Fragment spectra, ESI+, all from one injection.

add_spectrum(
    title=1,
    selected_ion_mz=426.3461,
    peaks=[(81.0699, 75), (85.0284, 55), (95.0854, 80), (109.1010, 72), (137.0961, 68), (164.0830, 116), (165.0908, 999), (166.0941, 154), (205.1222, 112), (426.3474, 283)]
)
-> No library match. No confident formula. Small ions: 137.0961 C9H13O+, 109.1010 C8H13+, 95.0854 C7H11+, 85.0284 C4H5O2+, 81.0699 C6H9+. Elutes at 7.1 min.

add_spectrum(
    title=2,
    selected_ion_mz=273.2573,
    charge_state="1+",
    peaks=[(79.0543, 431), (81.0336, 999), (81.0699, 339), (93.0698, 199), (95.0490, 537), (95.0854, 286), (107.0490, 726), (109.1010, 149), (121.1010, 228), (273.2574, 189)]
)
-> Ion formula C20H33+; adduct and structure open. Elutes at 7.1 min.

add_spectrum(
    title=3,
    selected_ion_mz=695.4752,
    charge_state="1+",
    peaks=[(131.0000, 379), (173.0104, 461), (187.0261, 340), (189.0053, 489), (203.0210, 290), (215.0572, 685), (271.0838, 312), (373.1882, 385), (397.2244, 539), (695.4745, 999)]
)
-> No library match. Candidate ion formulas, none certain: C38H68N2O7P+ (score 0.14, explains 100%). Elutes at 7.2 min.

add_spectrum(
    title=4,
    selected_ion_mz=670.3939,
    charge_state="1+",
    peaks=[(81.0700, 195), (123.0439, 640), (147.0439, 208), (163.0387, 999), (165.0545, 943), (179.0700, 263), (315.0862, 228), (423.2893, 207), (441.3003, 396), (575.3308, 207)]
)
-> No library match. Candidate ion formulas, none certain: C38H56NO9+ (score 0.51, explains 92%). Top candidate: [M+H]+ of C38H55NO9. Assuming C38H56NO9+: peaks explained: 441.3003 C28H41O4+, 423.2893 C28H39O3+, 315.0862 C17H15O6+, 179.0700 C10H11O3+, 165.0545 C9H9O3+, 163.0387 C9H7O3+, 147.0439 C9H7O2+, 123.0439 C7H7O2+, 81.0700 C6H9+. Elutes at 7.3 min.

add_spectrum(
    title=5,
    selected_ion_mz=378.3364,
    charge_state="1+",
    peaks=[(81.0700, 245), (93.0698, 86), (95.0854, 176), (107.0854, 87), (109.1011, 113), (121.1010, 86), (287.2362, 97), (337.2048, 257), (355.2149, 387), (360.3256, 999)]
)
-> Tentatively the lipid FA 20:3;O amide of isobutylamine (C24H43NO2, [M+H]+). Elutes at 7.3 min.
Fragment ions: m/z 81.0700 C6H9+; m/z 93.0698 C7H9+; m/z 95.0854 C7H11+; m/z 107.0854 C8H11+; m/z 109.1011 C8H13+; m/z 360.3256 C24H42NO+

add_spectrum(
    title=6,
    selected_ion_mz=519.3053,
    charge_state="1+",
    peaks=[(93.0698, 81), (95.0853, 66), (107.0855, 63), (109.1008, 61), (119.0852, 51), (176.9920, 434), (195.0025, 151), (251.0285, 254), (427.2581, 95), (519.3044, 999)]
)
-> C24H49NaO8P+; most likely C24H49O8P as [M+Na]+. No structure assigned. Elutes at 7.3 min.
Fragment ions: m/z 93.0698 C7H9+; m/z 95.0853 C7H11+; m/z 107.0855 C8H11+; m/z 109.1008 C8H13+; m/z 119.0852 C9H11+; m/z 176.9920 C3H7NaO5P+; m/z 195.0025 C3H9NaO6P+; m/z 251.0285 C6H13NaO7P+; m/z 427.2581 C21H41NaO5P+; m/z 519.3044 C24H49NaO8P+ precursor

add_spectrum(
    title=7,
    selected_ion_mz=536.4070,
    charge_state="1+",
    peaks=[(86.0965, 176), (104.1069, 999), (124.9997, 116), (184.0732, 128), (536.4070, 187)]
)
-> Likely the lipid LPC O-20:1 (C28H58NO6P, [M+H]+). Elutes at 7.3 min.
Fragment ions: m/z 86.0965 C5H12N+; m/z 104.1069 C5H14NO+; m/z 124.9997 C2H6O4P+; m/z 184.0732 C5H15NO4P+; m/z 536.4070 C28H59NO6P+ precursor

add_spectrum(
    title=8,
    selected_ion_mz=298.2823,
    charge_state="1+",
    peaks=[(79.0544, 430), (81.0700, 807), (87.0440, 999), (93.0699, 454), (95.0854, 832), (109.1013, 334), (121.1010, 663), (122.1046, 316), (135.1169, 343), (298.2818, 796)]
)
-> Ion formula probably C19H37O2+. What was isolated is the M+1 isotope of that ion. Elutes at 7.4 min.

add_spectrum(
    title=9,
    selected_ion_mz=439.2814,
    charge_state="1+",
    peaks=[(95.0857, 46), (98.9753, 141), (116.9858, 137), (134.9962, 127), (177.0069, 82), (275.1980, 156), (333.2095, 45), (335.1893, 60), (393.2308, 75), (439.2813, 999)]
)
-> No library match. No confident formula. Small ions: 95.0857 C7H11+. Elutes at 7.4 min.

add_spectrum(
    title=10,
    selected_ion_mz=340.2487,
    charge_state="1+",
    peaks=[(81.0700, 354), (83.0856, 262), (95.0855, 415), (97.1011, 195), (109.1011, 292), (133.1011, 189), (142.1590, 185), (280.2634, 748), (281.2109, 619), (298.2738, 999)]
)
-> Ion formula probably C19H34NO4+. This ion alone may not settle the call. Elutes at 7.4 min.
Fragment ions: m/z 81.0700 C6H9+; m/z 83.0856 C6H11+; m/z 95.0855 C7H11+; m/z 97.1011 C7H13+; m/z 109.1011 C8H13+; m/z 142.1590 C9H20N+; m/z 281.2109 C17H29O3+

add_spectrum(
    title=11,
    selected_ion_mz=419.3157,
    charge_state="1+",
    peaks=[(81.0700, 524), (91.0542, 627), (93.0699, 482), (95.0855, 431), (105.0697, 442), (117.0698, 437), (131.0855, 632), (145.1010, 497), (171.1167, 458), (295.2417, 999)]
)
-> C26H43O4+; most likely C26H42O4 as [M+H]+. No structure assigned. Likely class: Glycerolipids. Elutes at 7.5 min.
Candidates for C26H42O4 [M+H]+, with the chance of each: CCC=CCC=CCC=CCC=CCC=CCC=CCC(COCC(O)CO)OC 51%; something else 49%
Fragment ions: m/z 81.0700 C6H9+; m/z 91.0542 C7H7+; m/z 93.0699 C7H9+; m/z 95.0855 C7H11+; m/z 105.0697 C8H9+; m/z 117.0698 C9H9+; m/z 131.0855 C10H11+; m/z 145.1010 C11H13+; m/z 171.1167 C13H15+

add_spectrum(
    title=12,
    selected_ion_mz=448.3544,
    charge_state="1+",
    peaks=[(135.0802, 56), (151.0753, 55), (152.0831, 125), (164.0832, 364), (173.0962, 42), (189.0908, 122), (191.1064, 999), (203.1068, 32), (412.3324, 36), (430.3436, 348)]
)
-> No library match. Candidate ion formulas, none certain: C24H51NO4P+ (score 0.55, explains 100%); C26H46N3O3+ (score 0.13, explains 95%). Top candidate: [M+H]+ of C24H50NO4P. Assuming C24H51NO4P+: peaks explained: 430.3436 C24H49NO3P+, 173.0962 C12H13O+, 135.0802 C9H11O+. Losses from the precursor: H2O to 430.3436. Elutes at 7.5 min.

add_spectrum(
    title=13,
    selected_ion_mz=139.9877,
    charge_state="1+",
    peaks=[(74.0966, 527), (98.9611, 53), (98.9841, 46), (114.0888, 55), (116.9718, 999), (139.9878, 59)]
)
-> Likely inorganic or metal-containing ion. This scan alone may not settle the call. Elutes at 7.5 min.

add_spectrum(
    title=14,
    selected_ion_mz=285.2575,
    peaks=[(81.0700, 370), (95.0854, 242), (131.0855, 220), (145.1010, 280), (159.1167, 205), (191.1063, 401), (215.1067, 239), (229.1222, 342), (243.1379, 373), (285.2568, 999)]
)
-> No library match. No confident formula. Small ions: 159.1167 C12H15+, 145.1010 C11H13+, 131.0855 C10H11+, 95.0854 C7H11+, 81.0700 C6H9+. Elutes at 7.5 min.

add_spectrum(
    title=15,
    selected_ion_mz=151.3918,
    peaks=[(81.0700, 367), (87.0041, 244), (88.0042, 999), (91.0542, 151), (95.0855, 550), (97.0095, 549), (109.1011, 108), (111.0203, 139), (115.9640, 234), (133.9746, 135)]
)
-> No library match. No confident formula. Elutes at 7.6 min.

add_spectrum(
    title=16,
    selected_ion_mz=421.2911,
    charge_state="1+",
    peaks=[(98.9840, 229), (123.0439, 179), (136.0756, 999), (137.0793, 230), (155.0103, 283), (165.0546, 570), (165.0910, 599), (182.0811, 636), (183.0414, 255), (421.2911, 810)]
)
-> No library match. No confident formula. Small ions: 165.0910 C10H13O2+, 136.0756 C8H10NO+, 123.0439 C7H7O2+. Often a marker: 136.0756 (tyrosine immonium); isomers are possible. Elutes at 7.6 min.

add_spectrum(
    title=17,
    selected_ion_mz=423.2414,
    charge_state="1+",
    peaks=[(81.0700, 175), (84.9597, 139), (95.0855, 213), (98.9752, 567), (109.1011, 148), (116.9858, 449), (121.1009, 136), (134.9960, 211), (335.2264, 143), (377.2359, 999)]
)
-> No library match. No confident formula. Losses from the precursor: CH2O2 to 377.2359. Small ions: 109.1011 C8H13+, 95.0855 C7H11+, 81.0700 C6H9+. Elutes at 7.6 min.

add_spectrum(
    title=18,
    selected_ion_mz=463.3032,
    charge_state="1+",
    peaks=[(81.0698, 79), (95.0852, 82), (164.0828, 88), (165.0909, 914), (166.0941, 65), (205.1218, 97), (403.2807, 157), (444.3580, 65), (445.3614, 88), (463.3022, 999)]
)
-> C25H44NaO6+; most likely C25H44O6 as [M+Na]+. No structure assigned. This ion alone may not settle the call. Elutes at 7.6 min.
Fragment ions: m/z 81.0698 C6H9+; m/z 95.0852 C7H11+; m/z 165.0909 C10H13O2+; m/z 205.1218 C13H17O2+; m/z 403.2807 C23H40NaO4+; m/z 463.3022 C25H44NaO6+ precursor

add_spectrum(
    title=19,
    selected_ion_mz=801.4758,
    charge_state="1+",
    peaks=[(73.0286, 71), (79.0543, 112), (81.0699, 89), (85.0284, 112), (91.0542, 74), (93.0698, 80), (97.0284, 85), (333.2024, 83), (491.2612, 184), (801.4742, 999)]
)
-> Ion formula probably C43H70NaO12+. This scan alone may not settle the call. Elutes at 7.7 min.
Fragment ions: m/z 73.0286 C3H5O2+; m/z 79.0543 C6H7+; m/z 81.0699 C6H9+; m/z 85.0284 C4H5O2+; m/z 91.0542 C7H7+; m/z 93.0698 C7H9+; m/z 97.0284 C5H5O2+; m/z 333.2024 C18H30NaO4+; m/z 491.2612 C25H40NaO8+; m/z 801.4742 C43H70NaO12+ precursor

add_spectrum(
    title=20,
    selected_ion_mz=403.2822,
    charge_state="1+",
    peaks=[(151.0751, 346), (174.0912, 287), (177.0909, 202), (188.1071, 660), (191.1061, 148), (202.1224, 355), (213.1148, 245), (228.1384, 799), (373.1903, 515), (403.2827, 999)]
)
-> Ion formula C23H40NaO4+; adduct and structure open. This ion alone may not settle the call. Much of the strong signal is not assigned to this ion. Elutes at 7.7 min.

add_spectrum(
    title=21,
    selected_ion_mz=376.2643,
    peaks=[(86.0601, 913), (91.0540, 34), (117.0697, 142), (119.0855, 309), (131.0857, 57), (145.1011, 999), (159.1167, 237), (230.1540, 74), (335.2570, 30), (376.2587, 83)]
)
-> Ion formula probably C26H34NO+. Elutes at 7.7 min.
Fragment ions: m/z 86.0601 C4H8NO+; m/z 117.0697 C9H9+; m/z 119.0855 C9H11+; m/z 131.0857 C10H11+; m/z 145.1011 C11H13+; m/z 159.1167 C12H15+; m/z 230.1540 C15H20NO+; m/z 376.2587 C26H34NO+ precursor

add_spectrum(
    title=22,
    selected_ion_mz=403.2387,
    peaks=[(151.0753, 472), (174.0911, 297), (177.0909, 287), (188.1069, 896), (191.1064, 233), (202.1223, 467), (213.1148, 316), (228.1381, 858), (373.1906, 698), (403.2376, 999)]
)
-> The ion at 202.1223 would be the monomer if this is a proton-bound dimer. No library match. Candidate ion formulas, none certain: C26H31N2O2+ (score 0.27, explains 100%). Small ions: 151.0753 C9H11O2+. Elutes at 7.7 min.

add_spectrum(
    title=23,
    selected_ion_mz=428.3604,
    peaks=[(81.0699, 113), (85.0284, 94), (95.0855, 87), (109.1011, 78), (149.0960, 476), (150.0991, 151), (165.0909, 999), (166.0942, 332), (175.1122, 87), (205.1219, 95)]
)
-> C29H47O2+; most likely C29H46O2 as [M+H]+. No structure assigned. Likely class: Prenol lipids. What was isolated is the M+1 isotope of that ion. Elutes at 7.7 min.

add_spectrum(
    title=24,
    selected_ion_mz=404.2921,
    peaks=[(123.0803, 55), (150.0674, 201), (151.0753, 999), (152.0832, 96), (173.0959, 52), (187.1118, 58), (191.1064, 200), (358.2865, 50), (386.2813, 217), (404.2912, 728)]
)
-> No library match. Candidate ion formulas, none certain: C21H43NO4P+ (score 0.57, explains 94%). Top candidate: [M+H]+ of C21H42NO4P. Assuming C21H43NO4P+: assigned ions: 386.2813 C21H41NO3P+, 187.1118 C13H15O+, 173.0959 C12H13O+, 123.0803 C8H11O+. Losses from the precursor: H2O to 386.2813. Elutes at 7.7 min.

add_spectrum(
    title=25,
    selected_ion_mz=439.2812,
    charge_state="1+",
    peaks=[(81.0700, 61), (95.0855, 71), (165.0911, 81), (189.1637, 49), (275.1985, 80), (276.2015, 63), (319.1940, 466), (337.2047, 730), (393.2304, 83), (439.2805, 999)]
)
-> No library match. No confident formula. Small ions: 165.0911 C10H13O2+, 95.0855 C7H11+, 81.0700 C6H9+. Elutes at 7.8 min.

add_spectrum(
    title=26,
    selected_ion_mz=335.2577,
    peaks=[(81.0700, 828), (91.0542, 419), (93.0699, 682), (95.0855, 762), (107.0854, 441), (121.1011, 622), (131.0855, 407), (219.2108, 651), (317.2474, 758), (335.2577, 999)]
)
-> Tentatively the lipid MG 18:3 (C21H36O4, [M+H-H2O]+). Elutes at 7.8 min.
Fragment ions: m/z 81.0700 C6H9+; m/z 91.0542 C7H7+; m/z 93.0699 C7H9+; m/z 95.0855 C7H11+; m/z 107.0854 C8H11+; m/z 131.0855 C10H11+; m/z 219.2108 C16H27+; m/z 317.2474 C21H33O2+; m/z 335.2577 C21H35O3+ precursor

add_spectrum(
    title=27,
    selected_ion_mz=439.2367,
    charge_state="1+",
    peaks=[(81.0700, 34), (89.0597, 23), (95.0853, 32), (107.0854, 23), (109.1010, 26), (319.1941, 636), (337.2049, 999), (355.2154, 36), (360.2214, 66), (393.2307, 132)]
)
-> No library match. Candidate ion formulas, none certain: C21H35N4O4S+ (score 0.43, explains 100%). Losses from the precursor: CH2O2 to 393.2307. Elutes at 7.8 min.

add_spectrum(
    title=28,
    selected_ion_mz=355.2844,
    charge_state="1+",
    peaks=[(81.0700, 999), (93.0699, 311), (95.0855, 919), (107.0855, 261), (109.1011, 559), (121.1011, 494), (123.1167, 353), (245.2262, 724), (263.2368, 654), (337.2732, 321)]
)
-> C21H39O4+; most likely C21H38O4 as [M+H]+. No structure assigned. Elutes at 7.8 min.
Fragment ions: m/z 81.0700 C6H9+; m/z 93.0699 C7H9+; m/z 95.0855 C7H11+; m/z 107.0855 C8H11+; m/z 109.1011 C8H13+; m/z 245.2262 C18H29+; m/z 263.2368 C18H31O+; m/z 337.2732 C21H37O3+

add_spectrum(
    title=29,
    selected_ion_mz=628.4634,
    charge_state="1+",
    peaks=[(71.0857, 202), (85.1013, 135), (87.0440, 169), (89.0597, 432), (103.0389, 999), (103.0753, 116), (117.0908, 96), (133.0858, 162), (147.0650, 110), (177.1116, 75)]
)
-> [M+NH4]+ of C31H62O11; a weak lead is CCCCCCCCCCCCCOCCOCCOCCOCCOCCOCCOCCOCCOCC(=O)O or something close to it. Likely class: Carboxylic acids and derivatives. Elutes at 7.8 min.
Candidates for C31H62O11 [M+NH4]+, with the chance of each: CCCCCCCCCCCCCOCCOCCOCCOCCOCCOCCOCCOCCOCC(=O)O 49%; something else 51%
Fragment ions: m/z 71.0857 C5H11+; m/z 85.1013 C6H13+; m/z 87.0440 C4H7O2+; m/z 89.0597 C4H9O2+; m/z 103.0389 C4H7O3+; m/z 103.0753 C5H11O2+; m/z 117.0908 C6H13O2+; m/z 147.0650 C6H11O4+; m/z 177.1116 C8H17O4+

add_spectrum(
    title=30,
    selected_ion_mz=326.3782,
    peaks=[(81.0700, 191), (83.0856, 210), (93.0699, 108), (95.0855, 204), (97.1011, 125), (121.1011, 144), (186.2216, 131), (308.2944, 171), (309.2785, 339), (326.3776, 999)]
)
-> Ion formula probably C22H48N+. This scan alone may not settle the call. Elutes at 7.9 min.

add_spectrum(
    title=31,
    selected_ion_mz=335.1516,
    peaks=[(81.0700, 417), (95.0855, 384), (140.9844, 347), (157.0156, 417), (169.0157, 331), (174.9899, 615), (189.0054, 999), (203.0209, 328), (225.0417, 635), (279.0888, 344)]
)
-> Reads as nickel adduct ion (NiC18H29O2+). This scan alone may not settle the call. Elutes at 7.9 min.

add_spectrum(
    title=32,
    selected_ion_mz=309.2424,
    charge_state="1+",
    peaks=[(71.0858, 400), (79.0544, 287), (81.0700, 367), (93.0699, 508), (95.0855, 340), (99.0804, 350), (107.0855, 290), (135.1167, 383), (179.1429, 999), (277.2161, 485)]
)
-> Tentatively the lipid FA 18:3;O methyl ester (C19H32O3, [M+H]+). Elutes at 7.9 min.
Fragment ions: m/z 71.0858 C5H11+; m/z 79.0544 C6H7+; m/z 81.0700 C6H9+; m/z 93.0699 C7H9+; m/z 95.0855 C7H11+; m/z 99.0804 C6H11O+; m/z 107.0855 C8H11+; m/z 179.1429 C12H19O+; m/z 277.2161 C18H29O2+

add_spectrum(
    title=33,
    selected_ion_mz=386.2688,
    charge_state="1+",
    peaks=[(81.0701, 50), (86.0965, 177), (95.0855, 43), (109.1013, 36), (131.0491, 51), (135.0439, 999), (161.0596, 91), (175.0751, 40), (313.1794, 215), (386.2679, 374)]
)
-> [M+H]+ of C24H35NO3; a weak lead is CC(C)CNC(=O)C=CCCCCCCCCC=Cc1ccc2c(c1)OCO2 or something close to it. Likely class: Benzodioxoles. Elutes at 7.9 min.
Candidates for C24H35NO3 [M+H]+, with the chance of each: CC(C)CNC(=O)C=CCCCCCCCCC=Cc1ccc2c(c1)OCO2 39%; something else 61%
Fragment ions: m/z 81.0701 C6H9+; m/z 86.0965 C5H12N+; m/z 95.0855 C7H11+; m/z 131.0491 C9H7O+; m/z 135.0439 C8H7O2+; m/z 161.0596 C10H9O2+; m/z 175.0751 C11H11O2+; m/z 313.1794 C20H25O3+; m/z 386.2679 C24H36NO3+ precursor

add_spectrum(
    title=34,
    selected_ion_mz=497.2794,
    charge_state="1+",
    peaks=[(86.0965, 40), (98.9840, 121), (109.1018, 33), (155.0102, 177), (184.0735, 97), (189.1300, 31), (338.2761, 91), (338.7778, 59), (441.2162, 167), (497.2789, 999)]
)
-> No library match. No confident formula. Losses from the precursor: C4H8 to 441.2162. Small ions: 86.0965 C5H12N+. Elutes at 7.9 min.

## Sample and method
Organisms in the study include: Homo sapiens, Solanum lycopersicum
Acquired on: Q Exactive
Preparation in this study: Extraction in 70/30 MeOH/water, Oasis HLB SPE, resuspended with amitriptyline internal standard. UHPLC Kinetex C18 or C18 polar column, water/acetonitrile with formic acid, Q Exactive positive mode, data-dependent MS2.
Method: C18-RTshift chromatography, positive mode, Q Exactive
Group: mixture percent fecal 1_fecal 2_tomato_serum: 40_20_20_20
Material: mixture of extracts
Extract: 70/30 methanol/water, SPE
Dataset: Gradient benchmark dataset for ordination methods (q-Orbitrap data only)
